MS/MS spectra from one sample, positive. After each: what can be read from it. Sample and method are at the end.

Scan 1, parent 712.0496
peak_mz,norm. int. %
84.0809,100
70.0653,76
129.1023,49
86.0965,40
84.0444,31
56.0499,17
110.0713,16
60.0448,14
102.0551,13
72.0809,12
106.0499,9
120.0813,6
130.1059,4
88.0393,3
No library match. Formula: undetermined. Small ions: 129.1023 C6H13N2O+, 120.0813 C8H10N+, 110.0713 C5H8N3+, 106.0499 C3H8NO3+, 102.0551 C4H8NO2+, 86.0965 C5H12N+, 84.0809 C5H10N+, 84.0444 C4H6NO+, 72.0809 C4H10N+, 70.0653 C4H8N+, 60.0448 C2H6NO+, 56.0499 C3H6N+. Elutes at 358 s.

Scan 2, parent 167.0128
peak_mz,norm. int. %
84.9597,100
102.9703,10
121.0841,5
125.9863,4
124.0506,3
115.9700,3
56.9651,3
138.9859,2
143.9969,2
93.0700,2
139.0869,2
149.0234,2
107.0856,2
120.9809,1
Reads as inorganic or metal-containing ion. A better scan would help confirm this. (p = 0.78). Elutes at 428 s.

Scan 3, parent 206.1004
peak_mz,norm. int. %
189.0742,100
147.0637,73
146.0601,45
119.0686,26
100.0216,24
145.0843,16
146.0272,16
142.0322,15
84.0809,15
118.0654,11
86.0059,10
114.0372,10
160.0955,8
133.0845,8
Ion formula C11H13N2O2+; adduct and structure open. What was isolated is the M+1 isotope of that ion. Elutes at 49 s.

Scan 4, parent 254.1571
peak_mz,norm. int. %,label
84.0808,100,C5H10N+ (loss of C9H14OS)
129.1023,30,
86.0965,26,C5H12N+ (loss of C9H12OS)
88.0394,24,
70.0653,23,C4H8N+ (loss of C10H16OS)
137.0459,18,
110.0713,17,
195.1128,14,
254.1610,14,
72.0808,11,C4H10N+ (loss of C10H14OS)
130.0865,9,
84.0444,9,C4H6NO+ (loss of C10H18S)
70.0289,8,C3H4NO+ (loss of C11H20S)
215.8151,7,
Best ion formula, uncertain: C14H24NOS+. This spectrum alone may not be enough to confirm it. (p = 0.54). Elutes at 30 s.

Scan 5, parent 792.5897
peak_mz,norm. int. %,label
184.0735,100,C5H15NO4P+
86.0965,35,C5H12N+
124.9999,22,C2H6O4P+
60.0811,6,C3H10N+
607.5569,5,
71.0730,4,
98.9842,4,H4O4P+
67.0544,3,
57.0701,3,
146.9818,3,
55.0545,2,
104.1070,2,
95.0855,2,
71.0855,2,
Likely the lipid PC O-38:6 (C46H82NO7P, [M+H]+). (p = 0.90). Elutes at 335 s.

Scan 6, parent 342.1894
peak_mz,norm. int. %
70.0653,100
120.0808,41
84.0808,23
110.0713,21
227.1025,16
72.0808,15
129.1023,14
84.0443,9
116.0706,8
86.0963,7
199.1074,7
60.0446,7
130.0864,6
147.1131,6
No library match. Formula: undetermined. Small ions: 147.1131 C6H15N2O2+, 130.0864 C6H12NO2+, 129.1023 C6H13N2O+, 120.0808 C8H10N+, 116.0706 C5H10NO2+, 110.0713 C5H8N3+, 86.0963 C5H12N+, 84.0808 C5H10N+, 84.0443 C4H6NO+, 72.0808 C4H10N+, 70.0653 C4H8N+, 60.0446 C2H6NO+. Elutes at 58 s.

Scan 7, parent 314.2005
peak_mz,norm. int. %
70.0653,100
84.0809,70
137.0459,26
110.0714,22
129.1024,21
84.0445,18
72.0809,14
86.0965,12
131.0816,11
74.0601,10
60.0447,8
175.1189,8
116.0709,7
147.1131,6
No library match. Formula: undetermined. Small ions: 129.1024 C6H13N2O+, 110.0714 C5H8N3+, 86.0965 C5H12N+, 84.0809 C5H10N+, 84.0445 C4H6NO+, 74.0601 C3H8NO+, 72.0809 C4H10N+, 70.0653 C4H8N+, 60.0447 C2H6NO+. Elutes at 32 s.

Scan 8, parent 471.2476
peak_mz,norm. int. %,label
471.2480,100,C22H41NaO7P+ (precursor)
134.9819,18,CH5NaO4P+
81.0700,10,C6H9+
67.0543,10,C5H7+
95.0857,6,C7H11+
337.2740,6,C21H37O3+ (loss of CH4NaO4P)
209.0191,4,C4H11NaO6P+
69.0700,4,C5H9+
59.0606,4,
359.2558,4,C21H36NaO3+ (loss of CH5O4P)
109.1015,2,C8H13+
55.0545,2,C4H7+
91.0541,1,C7H7+
93.0701,1,C7H9+
[M+Na]+ of C22H41O7P; a weak lead is CCCCCC=CCC=CCCCCCCCC(=O)OCC(O)COP(=O)(O)OC or something close to it. Class: Glycerophospholipids. (p = 0.53). Elutes at 228 s.
Structure candidates for C22H41O7P [M+Na]+, most likely first: CCCCCC=CCC=CCCCCCCCC(=O)OCC(O)COP(=O)(O)OC: 0.34; CCCCCC=CCC=CCCCCCCCC(=O)OC(CO)COP(=O)(O)OC (in silico): 0.04; none of these: 0.62

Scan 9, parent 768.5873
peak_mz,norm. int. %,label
184.0734,100,C5H15NO4P+
86.0965,43,C5H12N+
627.5339,25,C41H71O4+ (loss of C3H12NO3P)
124.9999,22,C2H6O4P+
341.3053,20,C21H41O3+
57.0702,19,C4H9+
91.0543,16,C7H7+
67.0544,13,C5H7+
81.0699,13,C6H9+
95.0855,13,C7H11+
55.0546,11,C4H7+
69.0700,11,C5H9+
71.0856,9,C5H11+
105.0700,8,C8H9+
Best ion formula, uncertain: C44H83NO7P+. (p = 0.85). Elutes at 259 s.

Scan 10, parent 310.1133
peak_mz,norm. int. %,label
70.0652,100,C4H8N+
84.0808,41,C5H10N+
213.1234,40,
84.0444,24,C4H6NO+
274.0921,22,C11H16NO7+ (loss of 2 H2O)
121.0286,21,C7H5O2+ (loss of C4H15NO7)
86.0964,19,C5H12N+
98.0602,14,C5H8NO+
116.0706,14,C5H10NO2+ (loss of C6H10O7)
136.0759,13,C8H10NO+ (loss of C3H10O8)
126.0551,11,C6H8NO2+ (loss of C5H12O7)
129.1022,10,
60.0447,9,C2H6NO+
167.0340,8,C8H7O4+ (loss of C3H13NO5)
[M+H]+ of C11H19NO9; probably N-acetylneuraminate, CC(=O)NC1C(O)CC(O)(C(=O)O)OC1C(O)C(O)CO or a near isomer. (p = 0.71). Elutes at 37 s.
Structure candidates for C11H19NO9 [M+H]+, most likely first: Aceneuramic acid, CC(=O)NC(C(O)CC(=O)C(=O)O)C(O)C(O)C(O)CO: 0.30; N-acetylneuraminate, CC(=O)NC1C(O)CC(O)(C(=O)O)OC1C(O)C(O)CO: 0.30; 9-O-acetylneuraminic acid, CC(=O)OCC(O)C(O)C1OC(O)(C(=O)O)CC(O)C1N: 0.07; CC(=O)NC1C(O)CC(O)(C(=O)O)OC(C(O)CO)C1O: 0.04; CC(=O)NC1C(C(=O)O)OC(C(O)C(O)CO)C(O)C1O: 0.04; none of these: 0.25

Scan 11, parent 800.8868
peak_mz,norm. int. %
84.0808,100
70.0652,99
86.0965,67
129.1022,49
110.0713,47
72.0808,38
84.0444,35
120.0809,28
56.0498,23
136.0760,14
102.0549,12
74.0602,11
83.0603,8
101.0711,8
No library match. Formula: undetermined. Small ions: 136.0760 C8H10NO+, 129.1022 C6H13N2O+, 120.0809 C8H10N+, 110.0713 C5H8N3+, 102.0549 C4H8NO2+, 101.0711 C4H9N2O+, 86.0965 C5H12N+, 84.0808 C5H10N+, 84.0444 C4H6NO+, 83.0603 C4H7N2+, 74.0602 C3H8NO+, 72.0808 C4H10N+, 70.0652 C4H8N+, 56.0498 C3H6N+. Elutes at 367 s.

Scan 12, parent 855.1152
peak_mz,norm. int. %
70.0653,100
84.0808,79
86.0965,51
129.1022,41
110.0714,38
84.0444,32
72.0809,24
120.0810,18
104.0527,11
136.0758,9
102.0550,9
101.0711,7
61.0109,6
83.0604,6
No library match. Formula: undetermined. Small ions: 136.0758 C8H10NO+, 129.1022 C6H13N2O+, 120.0810 C8H10N+, 110.0714 C5H8N3+, 102.0550 C4H8NO2+, 101.0711 C4H9N2O+, 86.0965 C5H12N+, 84.0808 C5H10N+, 84.0444 C4H6NO+, 83.0604 C4H7N2+, 72.0809 C4H10N+, 70.0653 C4H8N+. Elutes at 372 s.

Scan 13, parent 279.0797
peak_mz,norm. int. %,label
81.0699,100,C6H9+ (loss of C7H6N2O3S)
67.0544,94,C5H7+
95.0855,81,C7H11+ (loss of C6H4N2O3S)
148.0757,47,C9H10NO+ (loss of C4H5NO2S)
109.1012,41,
132.0114,33,C4H6NO2S+ (loss of C9H9NO)
123.1168,23,
86.0059,18,C3H4NS+ (loss of C10H11NO3)
149.0233,18,C8H5O3+ (loss of C5H10N2S)
190.0322,15,C10H8NOS+ (loss of C3H7NO2)
93.0700,12,C7H9+ (loss of C6H6N2O3S)
79.0543,10,C6H7+
69.0700,9,C5H9+
137.1324,9,
[M+H]+ of C13H14N2O3S; best candidate, uncertain: O=C(O)C1CSC(Cc2c[nH]c3ccc(O)cc23)N1. A better scan would help confirm this. (p = 0.63). Elutes at 193 s.
Structure candidates for C13H14N2O3S [M+H]+, most likely first: O=C(O)C1CSC(Cc2c[nH]c3ccc(O)cc23)N1: 0.63; none of these: 0.37

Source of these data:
Sample origin: Mus musculus
Instrument: Q Exactive
Health: Chagas disease
Method: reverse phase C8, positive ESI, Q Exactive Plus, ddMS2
Material: large intestine tissue
Treatment: Trypanosoma cruzi infection
Time: 12 days post infection
Setting: 7.5 cm from anus
Project: Mice GIMap Large-Intestine Positive
Accession: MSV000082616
